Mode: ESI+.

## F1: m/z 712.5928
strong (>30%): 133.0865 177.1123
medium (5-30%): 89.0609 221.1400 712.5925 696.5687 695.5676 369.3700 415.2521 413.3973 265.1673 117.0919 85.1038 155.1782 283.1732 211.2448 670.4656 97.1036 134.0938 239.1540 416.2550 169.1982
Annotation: Precursor loses NH3 to 695.5676. Fragments with one fitting formula: 133.0865 C6H13O3+, 117.0919 C6H13O2+. It comes off at 8.9 min.

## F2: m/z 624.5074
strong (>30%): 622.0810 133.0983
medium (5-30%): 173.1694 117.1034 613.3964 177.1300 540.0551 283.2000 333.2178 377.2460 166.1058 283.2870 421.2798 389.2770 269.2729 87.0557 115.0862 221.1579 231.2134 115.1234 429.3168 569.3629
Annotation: Fragments with one fitting formula: 115.1234 C6H15N2+, 115.0862 C5H11N2O+, 87.0557 C3H7N2O+. It comes off at 9.2 min.

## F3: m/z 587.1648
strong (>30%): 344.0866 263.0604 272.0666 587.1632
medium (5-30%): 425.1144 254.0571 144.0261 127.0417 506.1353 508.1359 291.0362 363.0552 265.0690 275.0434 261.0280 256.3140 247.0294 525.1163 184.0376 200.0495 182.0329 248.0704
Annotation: Precursor loses C6H10O5 to 425.1144, C12H20O10 to 263.0604. It comes off at 0.9 min.

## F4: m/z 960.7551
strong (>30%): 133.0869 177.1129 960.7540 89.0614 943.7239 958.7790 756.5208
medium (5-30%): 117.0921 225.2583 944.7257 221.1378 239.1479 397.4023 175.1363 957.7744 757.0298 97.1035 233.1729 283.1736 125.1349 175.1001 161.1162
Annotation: Fragments with one fitting formula: 133.0869 C6H13O3+. It comes off at 9.3 min.

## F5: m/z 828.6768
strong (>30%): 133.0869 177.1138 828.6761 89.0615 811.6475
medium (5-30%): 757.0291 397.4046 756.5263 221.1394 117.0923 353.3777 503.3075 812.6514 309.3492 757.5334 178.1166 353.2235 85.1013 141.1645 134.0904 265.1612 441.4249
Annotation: Ion formula probably C44H94NO12+. Class: Organooxygen compounds. It comes off at 9.3 min.
Peak assignments: 85.1013: C6H13+; 141.1645: C10H21+; 353.3777: C24H49O+; 397.4046: C26H53O2+; 503.3075: C22H47O12+; 811.6475: C44H91O12+ loss of NH3; 812.6514: C43H90NO12+ loss of CH4; 828.6761: C44H94NO12+ precursor

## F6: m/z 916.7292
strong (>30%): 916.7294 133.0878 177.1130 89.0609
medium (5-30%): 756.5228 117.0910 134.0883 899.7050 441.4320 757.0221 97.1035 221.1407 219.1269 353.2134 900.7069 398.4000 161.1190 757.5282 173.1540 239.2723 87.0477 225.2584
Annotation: Precursor loses NH3 to 899.7050. It comes off at 9.3 min.

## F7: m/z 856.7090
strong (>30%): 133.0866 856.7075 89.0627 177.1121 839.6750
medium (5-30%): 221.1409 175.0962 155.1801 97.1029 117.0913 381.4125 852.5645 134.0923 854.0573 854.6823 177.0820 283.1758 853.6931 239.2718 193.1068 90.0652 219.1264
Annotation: Fragments with one fitting formula: 155.1801 C11H23+, 133.0866 C6H13O3+. It comes off at 9.9 min.

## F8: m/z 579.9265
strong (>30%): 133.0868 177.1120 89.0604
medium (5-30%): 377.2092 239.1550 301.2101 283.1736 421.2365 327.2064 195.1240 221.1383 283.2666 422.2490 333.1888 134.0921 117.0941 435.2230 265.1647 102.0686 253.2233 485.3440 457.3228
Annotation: Fragments with one fitting formula: 133.0868 C6H13O3+, 89.0604 C4H9O2+. It comes off at 7.6 min.

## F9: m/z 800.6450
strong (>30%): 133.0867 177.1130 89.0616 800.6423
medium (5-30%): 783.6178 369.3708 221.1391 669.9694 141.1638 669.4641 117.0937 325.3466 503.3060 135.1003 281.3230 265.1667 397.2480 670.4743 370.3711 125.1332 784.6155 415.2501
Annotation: C42H90NO12+; most likely C42H86O12 as [M+NH4]+. No structure assigned. It comes off at 8.8 min.
Chance of each structure for C42H86O12 [M+NH4]+: CCCCCCCCCCOCCOCCOCCOCCOCCOCCOCCOCCOCCOCCOCCOCCCCCCCCCC: 0.19; CCCCCCCCCCCCCOCCOCCOCCOCCOCCOCCOCCOCCOCCOCCOCCOCCCCCCC: 0.17; CCCCCCCCCCCCOCCOCCOCCOCCOCCOCCOCCOCCOCCOCCOCCOCCCCCCCC: 0.06; CCCCCCCCCCCCCCCOCCOCCOCCOCCOCCOCCOCCOCCOCCOCCOCCOCCCCC: 0.04; other: 0.54
Peak assignments: 125.1332: C9H17+; 141.1638: C10H21+; 265.1667: C15H23NO3+•; 325.3466: C22H45O+; 369.3708: C24H49O2+; 503.3060: C22H47O12+; 783.6178: C42H87O12+ loss of NH3; 784.6155: C41H86NO12+ loss of CH4; 800.6423: C42H90NO12+ precursor

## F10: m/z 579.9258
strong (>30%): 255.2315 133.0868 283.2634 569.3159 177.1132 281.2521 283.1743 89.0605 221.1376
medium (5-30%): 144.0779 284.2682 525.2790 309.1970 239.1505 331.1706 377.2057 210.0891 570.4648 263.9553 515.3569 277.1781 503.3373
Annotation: Fragments with one fitting formula: 133.0868 C6H13O3+, 89.0605 C4H9O2+. It comes off at 9.3 min.

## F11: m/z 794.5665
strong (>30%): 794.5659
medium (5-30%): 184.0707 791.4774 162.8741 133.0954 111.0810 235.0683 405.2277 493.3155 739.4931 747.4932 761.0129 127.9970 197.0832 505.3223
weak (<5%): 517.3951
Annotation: Ion formula probably C45H81NO8P+. It comes off at 7.8 min.

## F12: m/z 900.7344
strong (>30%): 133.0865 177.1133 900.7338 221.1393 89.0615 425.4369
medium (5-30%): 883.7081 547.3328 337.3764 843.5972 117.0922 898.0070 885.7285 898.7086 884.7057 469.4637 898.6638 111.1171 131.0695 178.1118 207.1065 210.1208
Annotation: Precursor loses NH3 to 883.7081. Fragments with one fitting formula: 133.0865 C6H13O3+, 111.1171 C8H15+. It comes off at 9.9 min.

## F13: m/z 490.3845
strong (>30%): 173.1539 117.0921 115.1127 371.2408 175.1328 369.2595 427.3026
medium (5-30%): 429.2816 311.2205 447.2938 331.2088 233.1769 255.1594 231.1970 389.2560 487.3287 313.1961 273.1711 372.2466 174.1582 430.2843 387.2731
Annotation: Fragments with one fitting formula: 117.0921 C6H13O2+, 115.1127 C7H15O+. It comes off at 7.8 min.

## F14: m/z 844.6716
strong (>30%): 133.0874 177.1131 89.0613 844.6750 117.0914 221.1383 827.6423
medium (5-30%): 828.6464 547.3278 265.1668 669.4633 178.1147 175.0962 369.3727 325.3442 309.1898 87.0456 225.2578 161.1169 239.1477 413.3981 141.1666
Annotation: Ion formula probably C44H94NO13+. It comes off at 8.8 min.
Peak assignments: 117.0914: C6H13O2+; 161.1169: C8H17O3+; 175.0962: C8H15O4+; 225.2578: C16H33+; 239.1477: C10H23O6+; 265.1668: C15H23NO3+•; 309.1898: C14H29O7+; 369.3727: C24H49O2+; 413.3981: C26H53O3+; 827.6423: C44H91O13+ loss of NH3; 828.6464: C43H90NO13+ loss of CH4; 844.6750: C44H94NO13+ precursor

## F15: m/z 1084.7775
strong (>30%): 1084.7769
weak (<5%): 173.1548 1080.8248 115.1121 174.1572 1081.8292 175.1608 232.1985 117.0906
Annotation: Fragments with one fitting formula: 115.1121 C7H15O+. It comes off at 8.2 min.

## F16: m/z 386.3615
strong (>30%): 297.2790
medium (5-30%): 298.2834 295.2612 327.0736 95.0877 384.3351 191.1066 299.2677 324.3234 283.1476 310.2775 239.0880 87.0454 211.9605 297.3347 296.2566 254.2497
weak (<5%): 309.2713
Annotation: Ion formula probably C23H48NO3+. It comes off at 6.6 min.
Peak assignments: 297.2790: C19H37O2+ loss of C4H11NO

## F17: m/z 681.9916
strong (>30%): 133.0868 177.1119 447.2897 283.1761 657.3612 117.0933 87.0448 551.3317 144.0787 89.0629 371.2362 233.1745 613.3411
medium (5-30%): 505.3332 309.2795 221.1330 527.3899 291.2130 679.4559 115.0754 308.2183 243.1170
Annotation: Fragments with one fitting formula: 133.0868 C6H13O3+, 87.0448 C4H7O2+. It comes off at 9.7 min.

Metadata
Source: Homo sapiens
Mass spectrometer: maXis
Time: lab visit
Treatment: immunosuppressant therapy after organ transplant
Extract: methanol 100%
Method: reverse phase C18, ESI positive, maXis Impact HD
Side: Left
Clinical group: transplant recipients, chronic illness
Material: axilla skin swab
Data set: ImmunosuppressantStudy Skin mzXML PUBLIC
